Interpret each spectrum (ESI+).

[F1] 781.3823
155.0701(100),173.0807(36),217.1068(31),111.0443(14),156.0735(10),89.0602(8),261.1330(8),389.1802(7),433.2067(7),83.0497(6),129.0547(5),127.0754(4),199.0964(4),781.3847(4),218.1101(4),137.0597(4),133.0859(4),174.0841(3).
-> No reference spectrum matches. No formula scored well. Small ions: 89.0602 C4H9O2+, 83.0497 C5H7O+. It comes off at 5.0 min.

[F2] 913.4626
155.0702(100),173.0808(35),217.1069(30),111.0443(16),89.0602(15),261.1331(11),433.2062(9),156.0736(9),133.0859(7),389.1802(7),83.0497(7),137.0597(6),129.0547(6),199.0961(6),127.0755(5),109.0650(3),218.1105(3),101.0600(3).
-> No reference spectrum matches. No formula scored well. Small ions: 89.0602 C4H9O2+, 83.0497 C5H7O+. Possible markers: 89.0602 (polyethylene glycol unit). It comes off at 5.0 min.

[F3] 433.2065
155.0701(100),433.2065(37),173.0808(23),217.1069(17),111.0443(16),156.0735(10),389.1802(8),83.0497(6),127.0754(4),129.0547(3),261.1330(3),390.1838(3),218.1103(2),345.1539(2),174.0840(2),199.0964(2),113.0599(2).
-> Tentatively 1,4,7,14,17,20-hexaoxacyclohexacosane-8,13,21,26-tetrone, O=C1CCCCC(=O)OCCOCCOC(=O)CCCCC(=O)OCCOCCO1 (C20H32O10, [M+H]+). Class: Carboxylic acids and derivatives. It comes off at 5.0 min.
Candidates for C20H32O10 [M+H]+, with the chance of each: 1,4,7,14,17,20-hexaoxacyclohexacosane-8,13,21,26-tetrone, O=C1CCCCC(=O)OCCOCCOC(=O)CCCCC(=O)OCCOCCO1 (0.67) | not listed (0.33)

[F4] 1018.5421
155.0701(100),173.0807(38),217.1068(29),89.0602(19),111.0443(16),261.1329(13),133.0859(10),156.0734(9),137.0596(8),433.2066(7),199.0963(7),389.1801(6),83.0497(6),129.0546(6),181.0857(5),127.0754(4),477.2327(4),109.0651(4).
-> Peaks explained: 217.1068 C10H17O5+, 173.0807 C8H13O4+, 111.0443 C6H7O2+, 89.0602 C4H9O2+. Tentative composition C46H84NO23+. It comes off at 5.0 min.

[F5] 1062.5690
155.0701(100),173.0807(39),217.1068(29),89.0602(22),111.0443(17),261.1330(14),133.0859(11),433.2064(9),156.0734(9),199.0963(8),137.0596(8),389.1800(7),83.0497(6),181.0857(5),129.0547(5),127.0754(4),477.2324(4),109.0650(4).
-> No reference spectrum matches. No formula scored well. Small ions: 89.0602 C4H9O2+, 83.0497 C5H7O+. Possible markers: 89.0602 (polyethylene glycol unit). It comes off at 5.0 min.

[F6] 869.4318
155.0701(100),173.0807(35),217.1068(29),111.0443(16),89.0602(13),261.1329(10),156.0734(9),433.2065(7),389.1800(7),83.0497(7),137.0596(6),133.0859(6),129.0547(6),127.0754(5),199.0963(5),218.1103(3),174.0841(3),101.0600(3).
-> Tentative composition C40H69O20+. Another ion of the same compound would help confirm this. It comes off at 5.0 min.

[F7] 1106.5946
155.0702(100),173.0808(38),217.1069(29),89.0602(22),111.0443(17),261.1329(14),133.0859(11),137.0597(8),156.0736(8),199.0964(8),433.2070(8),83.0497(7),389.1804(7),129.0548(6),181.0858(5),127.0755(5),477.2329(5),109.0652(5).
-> Ion C50H92NO25+, likely [M+NH4]+ of C50H88O25; structure open. It comes off at 5.0 min.

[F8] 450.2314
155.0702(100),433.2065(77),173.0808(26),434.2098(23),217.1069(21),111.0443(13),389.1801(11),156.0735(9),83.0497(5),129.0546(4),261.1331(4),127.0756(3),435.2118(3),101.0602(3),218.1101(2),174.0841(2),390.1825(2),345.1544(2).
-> [M+NH4]+ of C20H32O10, probably 1,4,7,14,17,20-hexaoxacyclohexacosane-8,13,21,26-tetrone, O=C1CCCCC(=O)OCCOCCOC(=O)CCCCC(=O)OCCOCCO1. Class: Carboxylic acids and derivatives. It comes off at 5.0 min.
Candidates for C20H32O10 [M+NH4]+, with the chance of each: 1,4,7,14,17,20-hexaoxacyclohexacosane-8,13,21,26-tetrone, O=C1CCCCC(=O)OCCOCCOC(=O)CCCCC(=O)OCCOCCO1 (0.74) | not listed (0.26)

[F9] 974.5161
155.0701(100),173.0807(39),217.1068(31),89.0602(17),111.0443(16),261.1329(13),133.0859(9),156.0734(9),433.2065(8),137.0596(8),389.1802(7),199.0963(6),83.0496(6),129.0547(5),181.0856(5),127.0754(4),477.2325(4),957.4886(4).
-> Peaks explained: 217.1068 C10H17O5+, 173.0807 C8H13O4+. Tentative composition C44H80NO22+. It comes off at 5.0 min.

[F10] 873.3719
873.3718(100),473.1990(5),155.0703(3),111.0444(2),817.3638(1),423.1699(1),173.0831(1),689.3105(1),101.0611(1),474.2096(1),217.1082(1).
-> Tentative composition C39H62NaO20+. Another ion of the same compound would help confirm this. It comes off at 5.1 min.

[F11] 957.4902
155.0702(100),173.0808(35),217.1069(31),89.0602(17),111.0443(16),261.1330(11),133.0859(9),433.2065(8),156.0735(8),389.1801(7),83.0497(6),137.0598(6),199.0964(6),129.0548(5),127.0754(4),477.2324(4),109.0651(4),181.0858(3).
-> Tentative composition C44H77O22+. Another ion of the same compound would help confirm this. It comes off at 5.0 min.

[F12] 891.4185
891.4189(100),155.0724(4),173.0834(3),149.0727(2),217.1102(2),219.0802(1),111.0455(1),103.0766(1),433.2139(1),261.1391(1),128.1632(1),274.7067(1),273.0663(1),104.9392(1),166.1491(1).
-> Tentative composition C40H68NaO20+. Another ion of the same compound would help confirm this. It comes off at 5.1 min.

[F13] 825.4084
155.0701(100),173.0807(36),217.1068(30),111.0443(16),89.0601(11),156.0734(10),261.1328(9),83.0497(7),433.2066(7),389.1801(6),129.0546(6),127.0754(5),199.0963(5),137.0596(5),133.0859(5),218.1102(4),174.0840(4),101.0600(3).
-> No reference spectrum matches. No formula scored well. Small ions: 89.0601 C4H9O2+, 83.0497 C5H7O+. It comes off at 5.0 min.

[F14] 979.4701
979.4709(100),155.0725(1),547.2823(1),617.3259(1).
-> Tentative composition C44H76NaO22+. Another ion of the same compound would help confirm this. It comes off at 5.0 min.

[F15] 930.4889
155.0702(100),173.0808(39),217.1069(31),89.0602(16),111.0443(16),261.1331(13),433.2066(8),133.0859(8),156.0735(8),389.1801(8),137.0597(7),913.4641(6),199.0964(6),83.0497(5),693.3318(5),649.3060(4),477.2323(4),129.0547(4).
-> Tentative composition C42H76NO21+. It comes off at 5.0 min.

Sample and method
Species: Homo sapiens
Instrument: Q Exactive
Preparation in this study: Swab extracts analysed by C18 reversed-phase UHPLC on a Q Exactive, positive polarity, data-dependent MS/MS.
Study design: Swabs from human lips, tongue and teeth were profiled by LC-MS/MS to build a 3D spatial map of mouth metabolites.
Material: mouth swab
Method: C18 RP-UHPLC, Q Exactive, positive mode
Project: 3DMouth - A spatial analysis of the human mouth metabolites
